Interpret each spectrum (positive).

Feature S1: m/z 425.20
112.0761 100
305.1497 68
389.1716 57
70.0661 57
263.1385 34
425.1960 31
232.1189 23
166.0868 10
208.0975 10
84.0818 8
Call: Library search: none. No formula scored well. Fragments with one fitting formula: 84.0818 C5H10N+, 70.0661 C4H8N+. RT = 11.6 min

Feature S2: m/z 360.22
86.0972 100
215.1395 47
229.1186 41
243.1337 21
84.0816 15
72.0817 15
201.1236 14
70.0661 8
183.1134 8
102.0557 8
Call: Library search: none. No formula scored well. Fragments with one fitting formula: 102.0557 C4H8NO2+, 86.0972 C5H12N+, 84.0816 C5H10N+, 72.0817 C4H10N+, 70.0661 C4H8N+. RT = 11.4 min

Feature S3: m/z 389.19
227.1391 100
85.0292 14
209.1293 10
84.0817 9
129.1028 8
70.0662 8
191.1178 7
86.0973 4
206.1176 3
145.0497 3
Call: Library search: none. No formula scored well. Fragments with one fitting formula: 85.0292 C4H5O2+, 84.0817 C5H10N+, 70.0662 C4H8N+. RT = 11.3 min

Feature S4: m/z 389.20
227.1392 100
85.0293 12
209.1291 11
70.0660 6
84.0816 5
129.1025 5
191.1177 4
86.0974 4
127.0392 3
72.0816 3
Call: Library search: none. No formula scored well. Fragments with one fitting formula: 85.0293 C4H5O2+, 84.0816 C5H10N+, 70.0660 C4H8N+. RT = 11.3 min

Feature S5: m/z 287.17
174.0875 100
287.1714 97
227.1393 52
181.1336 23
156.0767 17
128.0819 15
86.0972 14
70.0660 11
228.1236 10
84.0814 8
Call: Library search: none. No formula scored well. Fragments with one fitting formula: 86.0972 C5H12N+, 84.0814 C5H10N+, 70.0660 C4H8N+. RT = 11.6 min

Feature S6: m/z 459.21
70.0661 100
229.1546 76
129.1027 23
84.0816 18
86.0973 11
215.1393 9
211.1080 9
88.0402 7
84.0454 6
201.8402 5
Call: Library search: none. No formula scored well. Fragments with one fitting formula: 88.0402 C3H6NO2+, 86.0973 C5H12N+, 84.0816 C5H10N+, 84.0454 C4H6NO+, 70.0661 C4H8N+. RT = 12.1 min

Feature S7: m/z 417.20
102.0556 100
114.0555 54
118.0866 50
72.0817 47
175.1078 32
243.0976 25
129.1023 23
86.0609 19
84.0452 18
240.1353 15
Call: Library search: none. No formula scored well. Fragments with one fitting formula: 118.0866 C5H12NO2+, 114.0555 C5H8NO2+, 102.0556 C4H8NO2+, 86.0609 C4H8NO+, 84.0452 C4H6NO+, 72.0817 C4H10N+. RT = 11.9 min

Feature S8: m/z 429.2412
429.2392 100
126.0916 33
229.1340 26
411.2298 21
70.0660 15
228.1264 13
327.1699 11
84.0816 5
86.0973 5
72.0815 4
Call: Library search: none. No formula scored well. Fragments with one fitting formula: 86.0973 C5H12N+, 84.0816 C5H10N+, 72.0815 C4H10N+, 70.0660 C4H8N+. RT = 11.8 min

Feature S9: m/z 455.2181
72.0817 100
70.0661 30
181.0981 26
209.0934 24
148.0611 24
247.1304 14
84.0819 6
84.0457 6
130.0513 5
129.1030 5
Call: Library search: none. No formula scored well. Fragments with one fitting formula: 84.0819 C5H10N+, 84.0457 C4H6NO+, 72.0817 C4H10N+, 70.0661 C4H8N+. RT = 11.3 min

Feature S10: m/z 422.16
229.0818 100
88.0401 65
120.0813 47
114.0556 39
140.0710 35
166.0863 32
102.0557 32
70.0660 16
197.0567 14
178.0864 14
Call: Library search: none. No formula scored well. Fragments with one fitting formula: 120.0813 C8H10N+, 114.0556 C5H8NO2+, 102.0557 C4H8NO2+, 88.0401 C3H6NO2+, 70.0660 C4H8N+. RT = 11.6 min

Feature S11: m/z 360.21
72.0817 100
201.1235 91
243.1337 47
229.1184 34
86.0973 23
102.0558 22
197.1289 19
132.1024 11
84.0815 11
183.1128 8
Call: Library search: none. No formula scored well. Fragments with one fitting formula: 102.0558 C4H8NO2+, 86.0973 C5H12N+, 84.0815 C5H10N+, 72.0817 C4H10N+. RT = 11.9 min

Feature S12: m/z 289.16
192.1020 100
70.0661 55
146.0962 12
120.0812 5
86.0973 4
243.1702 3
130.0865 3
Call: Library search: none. No formula scored well. Fragments with one fitting formula: 70.0661 C4H8N+. RT = 12.0 min

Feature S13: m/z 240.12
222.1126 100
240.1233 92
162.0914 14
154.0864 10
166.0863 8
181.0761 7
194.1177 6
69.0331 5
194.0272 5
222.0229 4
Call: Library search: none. No formula scored well. RT = 11.4 min

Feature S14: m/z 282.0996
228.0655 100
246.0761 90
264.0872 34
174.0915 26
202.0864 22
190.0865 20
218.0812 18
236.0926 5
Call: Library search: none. No formula scored well. RT = 12.1 min

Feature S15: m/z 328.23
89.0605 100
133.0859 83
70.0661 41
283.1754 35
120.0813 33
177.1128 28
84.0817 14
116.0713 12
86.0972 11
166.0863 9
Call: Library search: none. No formula scored well. Fragments with one fitting formula: 120.0813 C8H10N+, 116.0713 C5H10NO2+, 89.0605 C4H9O2+, 86.0972 C5H12N+, 84.0817 C5H10N+, 70.0661 C4H8N+. RT = 12.0 min

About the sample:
Source: Streptomyces coelicolor
Acquired on: Diones UltiMate 3000
Preparation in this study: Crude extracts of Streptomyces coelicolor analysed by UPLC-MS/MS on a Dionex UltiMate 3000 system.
Dataset: Streptomyces data August 2019
